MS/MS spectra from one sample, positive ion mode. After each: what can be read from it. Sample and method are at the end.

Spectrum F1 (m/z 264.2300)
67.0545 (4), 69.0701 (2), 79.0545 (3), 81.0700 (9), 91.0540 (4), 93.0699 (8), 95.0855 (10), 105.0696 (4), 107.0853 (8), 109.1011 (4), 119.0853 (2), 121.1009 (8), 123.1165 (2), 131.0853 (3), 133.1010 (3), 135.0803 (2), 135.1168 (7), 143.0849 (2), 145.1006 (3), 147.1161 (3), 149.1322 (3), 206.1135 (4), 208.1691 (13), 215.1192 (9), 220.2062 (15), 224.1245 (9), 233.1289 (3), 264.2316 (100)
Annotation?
Ion formula probably C17H30NO+. RT = 270 s.
Peaks:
  264.2316 precursor
  220.2062 C15H26N+ (C2H4O lost)
  208.1691 C13H22NO+ (C4H8 lost)
  149.1322 C11H17+ (C6H13NO lost)
  147.1161 C11H15+ (C6H15NO lost)
  145.1006 C11H13+ (C6H17NO lost)
  143.0849 C11H11+ (C6H19NO lost)
  135.1168 C10H15+ (C7H15NO lost)
  135.0803 C9H11O+ (C8H19N lost)
  133.1010 C10H13+ (C7H17NO lost)
  131.0853 C10H11+ (C7H19NO lost)
  123.1165 C9H15+ (C8H15NO lost)
  121.1009 C9H13+ (C8H17NO lost)
  119.0853 C9H11+ (C8H19NO lost)
  109.1011 C8H13+ (C9H17NO lost)
  107.0853 C8H11+ (C9H19NO lost)
  105.0696 C8H9+ (C9H21NO lost)
  95.0855 C7H11+ (C10H19NO lost)
  93.0699 C7H9+ (C10H21NO lost)
  91.0540 C7H7+ (C10H23NO lost)
  81.0700 C6H9+ (C11H21NO lost)
  79.0545 C6H7+ (C11H23NO lost)
  69.0701 C5H9+ (C12H21NO lost)
  67.0545 C5H7+ (C12H23NO lost)

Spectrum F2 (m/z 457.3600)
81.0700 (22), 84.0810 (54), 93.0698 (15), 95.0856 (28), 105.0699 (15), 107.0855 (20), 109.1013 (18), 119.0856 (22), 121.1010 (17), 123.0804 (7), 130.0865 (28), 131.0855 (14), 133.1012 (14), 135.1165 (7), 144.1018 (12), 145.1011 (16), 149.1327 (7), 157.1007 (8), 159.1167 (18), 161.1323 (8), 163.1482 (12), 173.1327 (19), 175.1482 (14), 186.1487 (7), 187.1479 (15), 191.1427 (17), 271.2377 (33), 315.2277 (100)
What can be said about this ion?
By mass alone: 173.1327 C13H17+, 163.1482 C12H19+, 161.1323 C12H17+, 159.1167 C12H15+, 157.1007 C12H13+, 149.1327 C11H17+, 145.1011 C11H13+, 144.1018 C7H14NO2+, 135.1165 C10H15+, 133.1012 C10H13+, 131.0855 C10H11+, 130.0865 C6H12NO2+, 123.0804 C8H11O+, 121.1010 C9H13+, 119.0856 C9H11+, 109.1013 C8H13+, 107.0855 C8H11+, 105.0699 C8H9+, 95.0856 C7H11+, 93.0698 C7H9+, 84.0810 C5H10N+, 81.0700 C6H9+. Possible markers: 84.0810 (lysine or pipecolate immonium). Formula: undetermined. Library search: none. RT = 276 s

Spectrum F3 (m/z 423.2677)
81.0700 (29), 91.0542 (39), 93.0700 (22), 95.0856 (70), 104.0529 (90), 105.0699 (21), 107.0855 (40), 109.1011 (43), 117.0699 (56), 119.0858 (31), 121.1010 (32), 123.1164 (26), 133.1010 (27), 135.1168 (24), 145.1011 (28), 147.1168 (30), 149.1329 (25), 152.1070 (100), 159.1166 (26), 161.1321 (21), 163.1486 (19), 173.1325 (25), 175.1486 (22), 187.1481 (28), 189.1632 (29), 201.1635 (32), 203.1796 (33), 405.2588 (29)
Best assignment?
Precursor loses H2O to 405.2588. By mass alone: 173.1325 C13H17+, 163.1486 C12H19+, 161.1321 C12H17+, 159.1166 C12H15+, 152.1070 C9H14NO+, 149.1329 C11H17+, 147.1168 C11H15+, 145.1011 C11H13+, 135.1168 C10H15+, 133.1010 C10H13+, 123.1164 C9H15+, 121.1010 C9H13+, 119.0858 C9H11+, 117.0699 C9H9+, 109.1011 C8H13+, 107.0855 C8H11+, 105.0699 C8H9+, 95.0856 C7H11+, 93.0700 C7H9+, 91.0542 C7H7+, 81.0700 C6H9+. Possible markers: 91.0542 (benzyl or tropylium). Ranked ion formulas (unconfirmed): C23H39N2O3S+ (100% of fragment height). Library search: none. RT = 353 s

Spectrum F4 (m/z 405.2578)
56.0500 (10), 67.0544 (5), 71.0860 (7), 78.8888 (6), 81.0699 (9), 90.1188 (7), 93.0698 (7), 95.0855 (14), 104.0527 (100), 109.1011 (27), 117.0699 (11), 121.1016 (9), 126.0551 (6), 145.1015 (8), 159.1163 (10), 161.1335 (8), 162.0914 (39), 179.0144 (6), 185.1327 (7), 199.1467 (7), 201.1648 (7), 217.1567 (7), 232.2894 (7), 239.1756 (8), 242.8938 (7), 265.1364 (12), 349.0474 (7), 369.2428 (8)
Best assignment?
By mass alone: 159.1163 C12H15+, 145.1015 C11H13+, 126.0551 C6H8NO2+, 121.1016 C9H13+, 117.0699 C9H9+, 109.1011 C8H13+, 95.0855 C7H11+, 93.0698 C7H9+, 81.0699 C6H9+, 71.0860 C5H11+, 67.0544 C5H7+, 56.0500 C3H6N+. Ranked ion formulas (unconfirmed): C23H37N2O2S+ (81% of fragment height). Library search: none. RT = 353 s

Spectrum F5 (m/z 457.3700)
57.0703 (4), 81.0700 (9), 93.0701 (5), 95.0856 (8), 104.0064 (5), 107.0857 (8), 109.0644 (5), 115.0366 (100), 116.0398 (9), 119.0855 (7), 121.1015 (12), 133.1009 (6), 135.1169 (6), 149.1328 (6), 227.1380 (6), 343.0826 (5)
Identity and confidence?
By mass alone: 149.1328 C11H17+, 135.1169 C10H15+, 133.1009 C10H13+, 121.1015 C9H13+, 119.0855 C9H11+, 107.0857 C8H11+, 95.0856 C7H11+, 93.0701 C7H9+, 81.0700 C6H9+. Formula: undetermined. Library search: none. RT = 419 s

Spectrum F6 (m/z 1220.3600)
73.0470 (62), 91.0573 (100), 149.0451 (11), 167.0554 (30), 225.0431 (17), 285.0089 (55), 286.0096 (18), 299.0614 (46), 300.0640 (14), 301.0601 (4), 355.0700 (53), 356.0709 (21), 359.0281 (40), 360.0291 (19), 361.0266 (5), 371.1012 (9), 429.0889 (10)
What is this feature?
Likely siloxane background ion. RT = 658 s

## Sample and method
Sample origin: Mus musculus
Mass spectrometer: Q Exactive
Sample metadata: latitude and longitude as deposited: 42.06 N, 87.67 W; sleep: ad libitum; material: stool; method: C18 reverse phase, positive mode, Q Exactive; strain: C57BL/6N; extract: methanol-water (1:1); time: necropsy; treatment: MV
Title: ONR Primary - Stool
Repository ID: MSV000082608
